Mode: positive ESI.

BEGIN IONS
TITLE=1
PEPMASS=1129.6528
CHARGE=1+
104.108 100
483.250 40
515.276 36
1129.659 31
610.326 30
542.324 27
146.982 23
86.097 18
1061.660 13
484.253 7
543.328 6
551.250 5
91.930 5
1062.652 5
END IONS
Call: Low-mass fragments fit 104.108 C5H14NO+, 86.097 C5H12N+. Often a marker: 104.108 (choline), 86.097 (leucine or isoleucine immonium); isomers are possible. No confident formula. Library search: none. It comes off at 196 s.

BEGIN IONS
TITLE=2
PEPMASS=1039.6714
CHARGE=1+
184.074 100
104.108 78 C5H14NO+
520.342 45
1039.675 33 precursor
86.097 23 C5H12N+
125.000 11
521.344 9
502.331 6
185.077 3
105.111 3
623.440 2
END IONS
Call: Best ion formula, uncertain: C52H101N2O14P2+. Class: Glycerophospholipids. Estimated probability 0.84. It comes off at 197 s.

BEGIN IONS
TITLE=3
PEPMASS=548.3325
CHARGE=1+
184.074 100
89.061 35
102.129 25 C6H16N+
530.379 25
86.097 19 C5H12N+
133.086 14
71.086 13 C5H11+
121.065 12 C8H9O+
548.336 10 precursor
125.000 10 C2H6O4P+
531.381 10
85.102 7 C6H13+
292.235 7
404.237 7
END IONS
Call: Best ion formula, uncertain: C27H51NO8P+. A better scan would help confirm this. Estimated probability 0.83. It comes off at 196 s.

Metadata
Organism or sample type: Homo sapiens
Mass spectrometer: Q-Exactive
Preparation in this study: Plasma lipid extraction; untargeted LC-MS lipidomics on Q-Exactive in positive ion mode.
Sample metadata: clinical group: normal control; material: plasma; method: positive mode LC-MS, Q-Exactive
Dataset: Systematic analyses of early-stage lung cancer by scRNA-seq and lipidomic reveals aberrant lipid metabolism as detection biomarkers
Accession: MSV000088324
